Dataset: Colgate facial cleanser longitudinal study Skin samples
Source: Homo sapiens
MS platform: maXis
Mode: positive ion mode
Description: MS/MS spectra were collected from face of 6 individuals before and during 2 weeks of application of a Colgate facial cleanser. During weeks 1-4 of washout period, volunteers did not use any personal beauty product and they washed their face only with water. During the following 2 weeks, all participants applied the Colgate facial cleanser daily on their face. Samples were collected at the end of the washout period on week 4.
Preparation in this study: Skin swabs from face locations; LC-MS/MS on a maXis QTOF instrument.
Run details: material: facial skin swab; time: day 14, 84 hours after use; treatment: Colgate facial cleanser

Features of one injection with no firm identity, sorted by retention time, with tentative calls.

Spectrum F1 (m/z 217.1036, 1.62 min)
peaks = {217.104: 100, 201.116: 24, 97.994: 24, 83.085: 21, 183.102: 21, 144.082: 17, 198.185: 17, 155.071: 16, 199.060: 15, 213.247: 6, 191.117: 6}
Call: Unassigned.

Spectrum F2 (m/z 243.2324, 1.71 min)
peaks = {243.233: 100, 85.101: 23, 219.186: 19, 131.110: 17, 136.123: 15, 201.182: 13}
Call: C15H31O2+; most likely C15H30O2 as [M+H]+. No structure assigned.

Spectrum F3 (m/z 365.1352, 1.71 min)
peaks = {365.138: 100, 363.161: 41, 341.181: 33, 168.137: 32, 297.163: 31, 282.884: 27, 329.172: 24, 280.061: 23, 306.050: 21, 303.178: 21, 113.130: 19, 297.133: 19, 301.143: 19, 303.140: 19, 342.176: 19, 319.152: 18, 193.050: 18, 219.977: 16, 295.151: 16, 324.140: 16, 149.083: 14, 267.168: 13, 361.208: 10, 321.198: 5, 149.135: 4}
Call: Best ion formula, uncertain: C20H22NaO5+. Another ion of the same compound would help confirm this. Much of the strong signal is not assigned to this ion.

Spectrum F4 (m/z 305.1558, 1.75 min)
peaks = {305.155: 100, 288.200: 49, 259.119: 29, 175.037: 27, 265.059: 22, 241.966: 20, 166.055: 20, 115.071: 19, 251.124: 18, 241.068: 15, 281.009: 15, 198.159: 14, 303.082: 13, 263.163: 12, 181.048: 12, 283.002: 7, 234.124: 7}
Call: Best ion formula, uncertain: C12H26NaO7+. Another ion of the same compound would help confirm this. Much of the strong signal is not assigned to this ion.

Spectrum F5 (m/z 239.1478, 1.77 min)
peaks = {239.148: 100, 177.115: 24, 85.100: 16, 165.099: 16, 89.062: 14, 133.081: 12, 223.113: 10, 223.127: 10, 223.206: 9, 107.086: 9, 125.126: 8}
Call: Best ion formula, uncertain: C10H23O6+.

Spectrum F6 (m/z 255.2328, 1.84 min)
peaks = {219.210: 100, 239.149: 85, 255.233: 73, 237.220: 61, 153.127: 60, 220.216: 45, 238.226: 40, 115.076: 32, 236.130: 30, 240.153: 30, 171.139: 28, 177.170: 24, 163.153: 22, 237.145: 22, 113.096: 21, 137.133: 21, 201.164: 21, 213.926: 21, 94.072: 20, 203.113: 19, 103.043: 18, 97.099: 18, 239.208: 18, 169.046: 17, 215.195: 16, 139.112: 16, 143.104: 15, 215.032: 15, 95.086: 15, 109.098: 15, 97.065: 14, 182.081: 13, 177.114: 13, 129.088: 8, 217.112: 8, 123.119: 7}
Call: Best ion formula, uncertain: C16H31O2+. Much of the strong signal is not assigned to this ion.

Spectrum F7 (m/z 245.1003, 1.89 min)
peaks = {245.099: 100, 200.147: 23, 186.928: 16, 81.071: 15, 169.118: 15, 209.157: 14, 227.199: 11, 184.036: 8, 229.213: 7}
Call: Best ion formula, uncertain: C10H14N4NaO2+.

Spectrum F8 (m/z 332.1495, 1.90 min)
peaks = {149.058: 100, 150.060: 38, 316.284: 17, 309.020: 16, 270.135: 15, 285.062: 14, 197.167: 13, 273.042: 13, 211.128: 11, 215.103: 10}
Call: Best ion formula, uncertain: C18H22NO5+. Much of the strong signal is not assigned to this ion.

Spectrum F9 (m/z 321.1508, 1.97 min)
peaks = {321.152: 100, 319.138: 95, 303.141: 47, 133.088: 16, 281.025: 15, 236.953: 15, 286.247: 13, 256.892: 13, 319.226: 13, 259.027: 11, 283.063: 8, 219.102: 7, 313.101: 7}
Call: Losses from the precursor: H2O to 303.141. Tentative formulas, best first: C18H25O3S+ 0.16.

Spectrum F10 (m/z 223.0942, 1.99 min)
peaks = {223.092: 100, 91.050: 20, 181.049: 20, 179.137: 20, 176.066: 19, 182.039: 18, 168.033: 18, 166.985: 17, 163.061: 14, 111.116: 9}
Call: Best ion formula, uncertain: C10H16NaO4+. This scan alone may not settle the call. Much of the strong signal is not assigned to this ion.

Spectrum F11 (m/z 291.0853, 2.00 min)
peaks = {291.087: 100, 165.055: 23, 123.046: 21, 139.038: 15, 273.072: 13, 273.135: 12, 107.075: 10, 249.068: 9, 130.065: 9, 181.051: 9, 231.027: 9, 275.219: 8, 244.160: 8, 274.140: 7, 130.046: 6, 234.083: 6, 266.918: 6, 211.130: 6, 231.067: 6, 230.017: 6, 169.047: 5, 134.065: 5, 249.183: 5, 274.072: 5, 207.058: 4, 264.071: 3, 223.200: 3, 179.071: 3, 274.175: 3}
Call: C15H15O6+; most likely C15H14O6 as [M+H]+. No structure assigned.

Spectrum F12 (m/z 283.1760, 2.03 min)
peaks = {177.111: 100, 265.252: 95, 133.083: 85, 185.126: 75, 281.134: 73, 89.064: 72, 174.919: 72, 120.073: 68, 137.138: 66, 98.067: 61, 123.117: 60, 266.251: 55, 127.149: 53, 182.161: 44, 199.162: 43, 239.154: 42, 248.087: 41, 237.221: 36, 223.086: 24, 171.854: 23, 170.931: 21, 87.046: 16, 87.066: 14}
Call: Composition C12H27O7+; not identified further. This scan alone may not settle the call. Much of the strong signal is not assigned to this ion.

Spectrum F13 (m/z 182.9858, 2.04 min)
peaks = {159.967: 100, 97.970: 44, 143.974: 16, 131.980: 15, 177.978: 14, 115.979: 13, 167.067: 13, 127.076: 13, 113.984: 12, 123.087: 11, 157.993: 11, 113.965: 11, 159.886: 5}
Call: Reads as inorganic or metal-containing ion.

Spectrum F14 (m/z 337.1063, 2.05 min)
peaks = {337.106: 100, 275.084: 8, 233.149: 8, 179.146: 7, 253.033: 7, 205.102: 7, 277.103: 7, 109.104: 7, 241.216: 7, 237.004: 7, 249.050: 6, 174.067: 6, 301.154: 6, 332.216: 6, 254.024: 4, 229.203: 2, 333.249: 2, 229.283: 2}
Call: Best ion formula, uncertain: C18H18NaO5+. Another ion of the same compound would help confirm this.

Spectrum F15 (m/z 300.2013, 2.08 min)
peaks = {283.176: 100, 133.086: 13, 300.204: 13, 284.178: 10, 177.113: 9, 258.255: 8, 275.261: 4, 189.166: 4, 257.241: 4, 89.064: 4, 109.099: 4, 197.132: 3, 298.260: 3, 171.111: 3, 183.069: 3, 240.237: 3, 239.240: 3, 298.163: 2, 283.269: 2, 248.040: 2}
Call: Best ion formula, uncertain: C12H30NO7+. Another ion of the same compound would help confirm this.
Assigned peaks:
300.204: C12H30NO7+ (precursor)
283.176: C12H27O7+
133.086: C6H13O3+

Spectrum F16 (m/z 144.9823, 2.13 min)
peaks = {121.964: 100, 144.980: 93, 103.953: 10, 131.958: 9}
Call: Reads as inorganic or metal-containing ion.
